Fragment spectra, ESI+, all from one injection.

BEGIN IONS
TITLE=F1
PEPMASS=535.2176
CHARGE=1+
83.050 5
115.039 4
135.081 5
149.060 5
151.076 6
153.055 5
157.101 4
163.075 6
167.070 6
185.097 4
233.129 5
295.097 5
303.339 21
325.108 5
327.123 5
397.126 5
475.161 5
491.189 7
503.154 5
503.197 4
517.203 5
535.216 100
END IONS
Best ion formula, uncertain: C27H35O11+. Eluted at 9.2 min.
Peaks:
535.216 C27H35O11+ (precursor)
475.161 C24H27O10+ (loss of C3H8O)
327.123 C19H19O5+
325.108 C19H17O5+
295.097 C18H15O4+
185.097 C13H13O+
167.070 C9H11O3+
163.075 C10H11O2+
157.101 C12H13+
153.055 C8H9O3+
151.076 C9H11O2+
149.060 C9H9O2+
135.081 C9H11O+
115.039 C5H7O3+
83.050 C5H7O+

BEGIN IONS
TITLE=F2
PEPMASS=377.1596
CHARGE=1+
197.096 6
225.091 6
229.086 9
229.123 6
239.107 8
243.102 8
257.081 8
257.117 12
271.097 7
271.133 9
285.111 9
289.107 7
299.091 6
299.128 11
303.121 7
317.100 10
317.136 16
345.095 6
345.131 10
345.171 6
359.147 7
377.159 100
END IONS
Likely formula C20H24O7 ([M+H]+, ion C20H25O7+). Eluted at 9.2 min.
Peaks:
377.159 C20H25O7+ (precursor)
299.128 C18H19O4+ (loss of C2H6O3)
299.091 C17H15O5+ (loss of C3H10O2)
289.107 C16H17O5+ (loss of C4H8O2)
271.133 C17H19O3+
271.097 C16H15O4+
257.117 C16H17O3+
257.081 C15H13O4+
243.102 C15H15O3+
239.107 C16H15O2+
229.123 C15H17O2+
229.086 C14H13O3+
225.091 C15H13O2+
197.096 C14H13O+

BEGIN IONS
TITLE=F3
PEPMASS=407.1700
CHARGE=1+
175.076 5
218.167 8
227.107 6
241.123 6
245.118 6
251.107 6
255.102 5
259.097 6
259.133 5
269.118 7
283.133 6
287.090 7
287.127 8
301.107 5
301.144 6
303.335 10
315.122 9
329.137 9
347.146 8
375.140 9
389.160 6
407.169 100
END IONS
Likely formula C21H26O8 ([M+H]+, ion C21H27O8+). Eluted at 9.2 min.
Candidates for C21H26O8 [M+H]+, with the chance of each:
Ailantinol A, COC(=O)C(C)C1CC(=O)OC2CC3C(C)=CC(=O)C(O)C3(C)C3C(=O)OCC213, p=0.29
COC(=O)CC1C(C)C(=O)OC2CC3C(C)=CC(=O)C(O)C3(C)C3C(=O)OCC213, p=0.06
none of these, p=0.65
Peaks:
407.169 C21H27O8+ (precursor)
389.160 C21H25O7+ (loss of H2O)
301.144 C18H21O4+
301.107 C17H17O5+
283.133 C18H19O3+
269.118 C17H17O3+
259.133 C16H19O3+
259.097 C15H15O4+
255.102 C16H15O3+
245.118 C15H17O3+
241.123 C16H17O2+
227.107 C15H15O2+
218.167 C15H22O+•
175.076 C11H11O2+

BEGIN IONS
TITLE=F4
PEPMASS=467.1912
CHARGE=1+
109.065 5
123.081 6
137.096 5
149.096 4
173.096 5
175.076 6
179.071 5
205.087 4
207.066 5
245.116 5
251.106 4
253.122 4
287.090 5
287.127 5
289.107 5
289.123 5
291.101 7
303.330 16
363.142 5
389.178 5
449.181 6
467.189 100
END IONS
Precursor loses H2O to 449.181, C6H12O6 to 287.127. Low-mass fragments fit 149.096 C10H13O+, 137.096 C9H13O+, 123.081 C8H11O+, 109.065 C7H9O+. Eluted at 9.2 min.

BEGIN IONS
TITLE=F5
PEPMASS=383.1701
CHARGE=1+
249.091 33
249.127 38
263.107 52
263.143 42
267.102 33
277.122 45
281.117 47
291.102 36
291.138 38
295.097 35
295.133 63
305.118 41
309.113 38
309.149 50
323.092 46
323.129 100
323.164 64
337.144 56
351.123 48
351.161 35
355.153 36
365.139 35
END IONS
Best ion formula, uncertain: C19H27O8+. This ion alone may not settle the call. Eluted at 9.2 min.

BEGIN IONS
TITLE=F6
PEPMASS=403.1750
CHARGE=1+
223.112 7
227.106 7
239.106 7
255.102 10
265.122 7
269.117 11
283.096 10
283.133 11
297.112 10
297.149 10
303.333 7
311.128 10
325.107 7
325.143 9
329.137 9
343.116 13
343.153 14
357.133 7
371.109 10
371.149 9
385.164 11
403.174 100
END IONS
Likely formula C22H26O7 ([M+H]+, ion C22H27O7+). Eluted at 9.3 min.
Peaks:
403.174 C22H27O7+ (precursor)
385.164 C22H25O6+ (loss of H2O)
371.149 C21H23O6+ (loss of CH4O)
357.133 C20H21O6+ (loss of C2H6O)
325.107 C19H17O5+ (loss of C3H10O2)
311.128 C19H19O4+ (loss of C3H8O3)
297.149 C19H21O3+
297.112 C18H17O4+
283.133 C18H19O3+
283.096 C17H15O4+
269.117 C17H17O3+
265.122 C18H17O2+
255.102 C16H15O3+
239.106 C16H15O2+
227.106 C15H15O2+
223.112 C16H15O+

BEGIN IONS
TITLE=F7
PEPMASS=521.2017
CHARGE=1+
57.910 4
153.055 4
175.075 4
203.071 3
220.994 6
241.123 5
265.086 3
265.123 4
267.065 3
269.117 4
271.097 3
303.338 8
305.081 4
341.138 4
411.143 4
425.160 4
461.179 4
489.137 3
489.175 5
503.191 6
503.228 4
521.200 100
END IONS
Composition C26H33O11+; not identified further. Eluted at 9.3 min.
Candidates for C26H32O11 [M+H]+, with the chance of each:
Matairesinoside, COc1cc(CC2COC(=O)C2Cc2ccc(OC3OC(CO)C(O)C(O)C3O)c(OC)c2)ccc1O, p=0.24
Dehydrodiconiferyl alcohol 4-O-beta-D-glucopyranoside, COc1cc(C2Oc3c(OC)cc(C=CCO)cc3C2CO)ccc1OC1OC(CO)C(O)C(O)C1O, p=0.10
Symplocosin, COc1cc(C2OCC3C(c4ccc(OC5OC(CO)C(O)C(O)C5O)c(OC)c4)OCC23)ccc1O, p=0.08
none of these, p=0.58
Peaks:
521.200 C26H33O11+ (precursor)
503.191 C26H31O10+ (loss of H2O)
489.175 C25H29O10+ (loss of CH4O)
425.160 C24H25O7+ (loss of C2H8O4)
411.143 C23H23O7+
341.138 C20H21O5+
271.097 C16H15O4+
269.117 C17H17O3+
267.065 C16H11O4+
265.123 C18H17O2+
265.086 C17H13O3+
241.123 C16H17O2+
220.994 C6H5O9+
203.071 C12H11O3+
175.075 C11H11O2+
153.055 C8H9O3+

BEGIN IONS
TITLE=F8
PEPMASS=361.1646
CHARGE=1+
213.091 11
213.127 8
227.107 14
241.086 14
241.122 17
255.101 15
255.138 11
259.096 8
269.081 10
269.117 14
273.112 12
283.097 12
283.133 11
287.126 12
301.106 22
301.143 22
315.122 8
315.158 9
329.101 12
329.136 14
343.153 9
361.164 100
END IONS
Likely formula C20H24O6 ([M+H]+, ion C20H25O6+). Eluted at 9.3 min.
Peaks:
361.164 C20H25O6+ (precursor)
315.122 C18H19O5+ (loss of C2H6O)
283.133 C18H19O3+ (loss of C2H6O3)
283.097 C17H15O4+ (loss of C3H10O2)
273.112 C16H17O4+ (loss of C4H8O2)
269.117 C17H17O3+ (loss of C3H8O3)
259.096 C15H15O4+
255.138 C17H19O2+
255.101 C16H15O3+
241.122 C16H17O2+
241.086 C15H13O3+
227.107 C15H15O2+
213.127 C15H17O+
213.091 C14H13O2+

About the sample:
Listed for the study as a whole: Synechococcus, environmental samples
Mass spectrometer: Orbitrap QExactive HF
Study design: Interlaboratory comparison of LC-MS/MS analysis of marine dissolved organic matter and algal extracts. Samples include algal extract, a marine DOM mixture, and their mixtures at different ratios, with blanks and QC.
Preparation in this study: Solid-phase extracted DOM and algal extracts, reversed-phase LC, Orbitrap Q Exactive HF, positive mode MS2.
Material: mixture of algal extract and marine DOM
Title: DOM Interlab-LCMS 2021 - lab15
MassIVE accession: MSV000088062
